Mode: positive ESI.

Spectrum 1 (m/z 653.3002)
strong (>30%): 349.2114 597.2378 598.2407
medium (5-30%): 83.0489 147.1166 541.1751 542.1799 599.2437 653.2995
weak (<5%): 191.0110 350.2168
Losses from the precursor: C4H8 to 597.2378. Low-mass fragments fit 147.1166 C11H15+, 83.0489 C5H7O+. No confident formula. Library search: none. RT = 1102 s

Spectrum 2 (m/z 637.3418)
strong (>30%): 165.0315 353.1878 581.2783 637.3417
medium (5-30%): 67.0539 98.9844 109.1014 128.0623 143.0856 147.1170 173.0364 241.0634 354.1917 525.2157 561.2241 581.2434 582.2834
Losses from the precursor: C4H8 to 581.2783. Tentative formulas, best first: C34H55O7P2+ (score 0.70, explains 79%). If right, neutral C34H54O7P2, [M+H]+. Assuming C34H55O7P2+: main product ions: 581.2783 C30H47O7P2+, 525.2157 C26H39O7P2+, 353.1878 C19H30O4P+, 241.0634 C11H14O4P+, 173.0364 C7H10O3P+, 165.0315 C5H10O4P+, 147.1170 C11H15+, 143.0856 C11H11+, 109.1014 C8H13+, 98.9844 H4O4P+, 67.0539 C5H7+. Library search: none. RT = 1181 s

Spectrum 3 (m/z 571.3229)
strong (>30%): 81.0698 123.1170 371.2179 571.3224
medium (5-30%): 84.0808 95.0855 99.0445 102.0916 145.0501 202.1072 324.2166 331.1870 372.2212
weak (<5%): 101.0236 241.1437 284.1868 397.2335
Low-mass fragments fit 145.0501 C6H9O4+, 123.1170 C9H15+, 102.0916 C5H12NO+, 99.0445 C5H7O2+, 95.0855 C7H11+, 84.0808 C5H10N+, 81.0698 C6H9+. No confident formula. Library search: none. RT = 707 s

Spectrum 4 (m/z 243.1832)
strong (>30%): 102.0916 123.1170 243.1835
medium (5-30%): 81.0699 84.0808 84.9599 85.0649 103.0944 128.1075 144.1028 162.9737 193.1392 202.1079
Low-mass fragments fit 128.1075 C7H14NO+, 123.1170 C9H15+, 102.0916 C5H12NO+, 84.0808 C5H10N+, 81.0699 C6H9+. Commonly read as 84.0808 (lysine or pipecolate immonium), though other structures fit. No confident formula. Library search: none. RT = 79 s

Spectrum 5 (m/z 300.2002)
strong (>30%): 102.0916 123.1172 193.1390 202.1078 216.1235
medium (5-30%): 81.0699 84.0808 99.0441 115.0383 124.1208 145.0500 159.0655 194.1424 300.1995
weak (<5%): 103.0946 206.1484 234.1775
Low-mass fragments fit 123.1172 C9H15+, 102.0916 C5H12NO+, 99.0441 C5H7O2+, 84.0808 C5H10N+, 81.0699 C6H9+. Commonly read as 84.0808 (lysine or pipecolate immonium), though other structures fit. No confident formula. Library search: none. RT = 412 s

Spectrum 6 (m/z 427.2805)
strong (>30%): 427.2802 [precursor]
medium (5-30%): 58.0650 [C3H8N+] 81.0700 [C6H9+] 123.1170 [C9H15+] 140.1436 [C9H18N+] 258.1703 [C13H24NO4+] 380.2796 381.2841 425.1624
weak (<5%): 84.0805 [C5H10N+]
Tentative composition C22H39N2O6+. Estimated probability 0.68. RT = 704 s

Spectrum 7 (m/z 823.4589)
strong (>30%): 777.4174 [C40H61N2O13+ loss of C2H6O] 778.4213 823.4575 [precursor]
medium (5-30%): 91.0544 [C7H7+] 315.1053 489.2455 [C22H37N2O10+] 561.2662 [C25H41N2O12+] 695.3755 [C35H55N2O12+] 696.3790 735.4079 [C38H59N2O12+ loss of C4H8O2] 736.4139 [C38H60N2O12+•] 753.4172 [C38H61N2O13+ loss of C4H6O] 754.4212 765.4207 779.4238 805.4487 [C42H65N2O13+ loss of H2O] 806.4520 821.4438
Tentative composition C42H67N2O14+. Estimated probability 0.63. RT = 1099 s

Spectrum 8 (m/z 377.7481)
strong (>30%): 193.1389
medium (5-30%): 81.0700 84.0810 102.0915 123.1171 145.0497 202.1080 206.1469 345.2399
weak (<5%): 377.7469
Low-mass fragments fit 145.0497 C6H9O4+, 123.1171 C9H15+, 102.0915 C5H12NO+, 84.0810 C5H10N+, 81.0700 C6H9+. No confident formula. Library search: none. RT = 658 s

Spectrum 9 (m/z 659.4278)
strong (>30%): 109.1012 [C8H13+]
medium (5-30%): 67.0541 [C5H7+] 91.0543 [C7H7+] 105.0701 [C8H9+] 110.1048 119.0858 [C9H11+] 133.1012 [C10H13+] 135.0806 [C9H11O+] 147.0804 [C10H11O+] 149.0962 [C10H13O+] 157.1012 [C12H13+] 159.0811 [C11H11O+] 169.1010 [C13H13+] 171.1170 [C13H15+] 183.1166 [C14H15+] 199.1480 [C15H19+] 209.1324 [C16H17+] 213.1275 [C15H17O+]
[M+H]+ of C42H58O6; best candidate, uncertain: Fucoxanthin, CC(=O)OC1CC(C)(C)C(=C=CC(C)=CC=CC(C)=CC=CC=C(C)C=CC=C(C)C(=O)CC23OC2(C)CC(O)CC3(C)C)C(C)(O)C1. Likely class: Prenol lipids. Estimated probability 0.51. RT = 1183 s.
Possible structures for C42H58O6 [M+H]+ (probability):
  Fucoxanthin, CC(=O)OC1CC(C)(C)C(=C=CC(C)=CC=CC(C)=CC=CC=C(C)C=CC=C(C)C(=O)CC23OC2(C)CC(O)CC3(C)C)C(C)(O)C1, p=0.51
  not listed, p=0.49

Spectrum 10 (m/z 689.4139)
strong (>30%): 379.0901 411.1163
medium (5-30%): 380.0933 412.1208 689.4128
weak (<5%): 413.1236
Tentative formulas, best first: C39H58N2NaO7+ (score 0.17, explains 65%). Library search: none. RT = 1282 s

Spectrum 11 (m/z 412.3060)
strong (>30%): 312.2534 [C18H34NO3+] 312.7554
medium (5-30%): 81.0699 [C6H9+] 84.0806 [C5H10N+] 102.0915 [C5H12NO+] 123.1171 [C9H15+] 145.0500 [C6H9O4+] 184.1344 [C10H18NO2+] 202.1081 [C9H16NO4+] 283.2632 [C18H35O2+] 313.2565 325.2622 340.3213 [C21H42NO2+ loss of C2O3] 357.1472 412.3072 [precursor]
weak (<5%): 99.0443 [C5H7O2+] 341.2448
Tentative composition C23H42NO5+. Estimated probability 0.61. RT = 961 s

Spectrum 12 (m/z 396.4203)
strong (>30%): 396.4200 [precursor]
weak (<5%): 88.0759 [C4H10NO+] 130.1590 [C8H20N+]
Composition C26H54NO+; not identified further. Estimated probability 0.96. RT = 1442 s.
Possible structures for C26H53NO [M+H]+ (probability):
  N,N-dibutyloctadecanamide, CCCCCCCCCCCCCCCCCC(=O)N(CCCC)CCCC, p=0.12
  16-methyl-N-octylheptadecanamide, CCCCCCCCNC(=O)CCCCCCCCCCCCCCC(C)C, p=0.05
  not listed, p=0.83

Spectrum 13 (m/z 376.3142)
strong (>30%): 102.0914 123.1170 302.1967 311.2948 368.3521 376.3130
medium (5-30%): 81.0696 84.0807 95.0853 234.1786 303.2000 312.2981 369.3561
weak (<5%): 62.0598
Low-mass fragments fit 123.1170 C9H15+, 102.0914 C5H12NO+, 95.0853 C7H11+, 84.0807 C5H10N+, 81.0696 C6H9+. Commonly read as 84.0807 (lysine or pipecolate immonium), though other structures fit. No confident formula. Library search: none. RT = 1041 s

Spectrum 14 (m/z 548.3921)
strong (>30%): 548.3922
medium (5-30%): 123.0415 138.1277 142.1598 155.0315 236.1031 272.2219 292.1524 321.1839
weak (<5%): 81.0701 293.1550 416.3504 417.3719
Losses from the precursor: C5H8O4 to 416.3504. Low-mass fragments fit 138.1277 C9H16N+, 81.0701 C6H9+. No confident formula. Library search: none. RT = 1329 s

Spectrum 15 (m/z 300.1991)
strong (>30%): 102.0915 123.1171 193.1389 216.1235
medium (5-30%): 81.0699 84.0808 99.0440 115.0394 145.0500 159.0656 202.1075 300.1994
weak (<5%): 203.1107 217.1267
Low-mass fragments fit 123.1171 C9H15+, 102.0915 C5H12NO+, 99.0440 C5H7O2+, 84.0808 C5H10N+, 81.0699 C6H9+. Commonly read as 84.0808 (lysine or pipecolate immonium), though other structures fit. No confident formula. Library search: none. RT = 462 s

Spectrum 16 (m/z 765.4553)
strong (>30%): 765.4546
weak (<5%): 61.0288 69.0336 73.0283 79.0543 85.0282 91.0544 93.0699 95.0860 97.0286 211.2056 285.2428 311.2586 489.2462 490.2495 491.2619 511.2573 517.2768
Low-mass fragments fit 97.0286 C5H5O2+, 95.0860 C7H11+, 93.0699 C7H9+, 91.0544 C7H7+, 85.0282 C4H5O2+, 79.0543 C6H7+, 73.0283 C3H5O2+, 69.0336 C4H5O+, 61.0288 C2H5O2+. Commonly read as 91.0544 (benzyl or tropylium), though other structures fit. No confident formula. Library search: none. RT = 1213 s

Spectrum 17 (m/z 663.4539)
strong (>30%): 289.0988 [C16H18O3P+] 607.3903 [C38H56O4P+ loss of C4H8] 663.4540 [precursor]
medium (5-30%): 195.0576 209.0730 247.0517 [C13H12O3P+] 271.0875 290.1010 327.0783 [C18H16O4P+] 327.1516 345.1622 [C20H26O3P+] 383.1417 [C22H24O4P+] 439.2024 [C26H32O4P+] 495.2664 [C30H40O4P+] 551.3270 552.3316 608.3941 609.3958
Ion C42H64O4P+, likely [M+H]+ of C42H63O4P; structure open. Likely class: Organic phosphoric acids and derivatives. Estimated probability 0.70. RT = 1486 s.
Possible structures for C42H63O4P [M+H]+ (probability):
  Tris(2,4-di-tert-butylphenyl)phosphate, CC(C)(C)c1ccc(OP(=O)(Oc2ccc(C(C)(C)C)cc2C(C)(C)C)Oc2ccc(C(C)(C)C)cc2C(C)(C)C)c(C(C)(C)C)c1, p=0.27
  tris(2,4-dibutylphenyl) phosphate, CCCCc1ccc(OP(=O)(Oc2ccc(CCCC)cc2CCCC)Oc2ccc(CCCC)cc2CCCC)c(CCCC)c1, p=0.12
  tris(2,3-dibutylphenyl) phosphate, CCCCc1cccc(OP(=O)(Oc2cccc(CCCC)c2CCCC)Oc2cccc(CCCC)c2CCCC)c1CCCC, p=0.06
  tris(2,5-ditert-butylphenyl) phosphate, CC(C)(C)c1ccc(C(C)(C)C)c(OP(=O)(Oc2cc(C(C)(C)C)ccc2C(C)(C)C)Oc2cc(C(C)(C)C)ccc2C(C)(C)C)c1, p=0.03
  not listed, p=0.52

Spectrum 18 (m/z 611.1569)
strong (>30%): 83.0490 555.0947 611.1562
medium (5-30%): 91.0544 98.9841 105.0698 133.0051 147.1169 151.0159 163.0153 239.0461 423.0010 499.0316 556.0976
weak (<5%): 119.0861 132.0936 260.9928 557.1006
Losses from the precursor: C4H8 to 555.0947. Low-mass fragments fit 147.1169 C11H15+, 119.0861 C9H11+, 105.0698 C8H9+, 91.0544 C7H7+, 83.0490 C5H7O+. No confident formula. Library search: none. RT = 874 s

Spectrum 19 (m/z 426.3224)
strong (>30%): 326.2695 [C19H36NO3+] 326.7709
medium (5-30%): 81.0699 [C6H9+] 84.0802 [C5H10N+] 95.0850 [C7H11+] 102.0915 [C5H12NO+] 123.1166 [C9H15+] 145.0496 [C6H9O4+] 184.1327 [C10H18NO2+] 202.1078 [C9H16NO4+] 311.2955 [C20H39O2+] 327.2726 365.1945 368.3528 426.3228 [precursor]
Tentative composition C24H44NO5+. Estimated probability 0.68. RT = 1037 s

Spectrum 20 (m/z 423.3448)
strong (>30%): 423.3447 [precursor]
medium (5-30%): 109.1013 [C8H13+] 195.1383 [C12H19O2+] 215.1433 313.1802 369.2411
weak (<5%): 139.0755 [C8H11O2+] 167.1435 [C11H19O+] 421.3282
Tentative composition C24H48NaO4+. Estimated probability 0.57. RT = 1205 s

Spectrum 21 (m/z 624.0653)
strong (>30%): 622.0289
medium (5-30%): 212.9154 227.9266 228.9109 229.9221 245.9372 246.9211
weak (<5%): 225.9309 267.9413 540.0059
Reads as inorganic or metal-containing ion. Estimated probability 0.65. RT = 1793 s

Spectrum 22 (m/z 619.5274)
strong (>30%): 619.5273 [precursor]
medium (5-30%): 323.2558 [C18H36NaO3+]
weak (<5%): 324.2587 617.5090
Tentative composition C37H72NaO5+. Estimated probability 0.57. RT = 1469 s

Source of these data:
Organism or sample type: Pseudo-nitzschia multistriata
Acquired on: Bruker Daltonics maXis series
Run details: material: cell pellet endo-metabolites; medium: artificial sea water
Project: MetaboLights MTBLS1714 - GNPS A metabolomics exploration of the sexual phase in the marine diatom Pseudo-nitzschia multistriata
Accession: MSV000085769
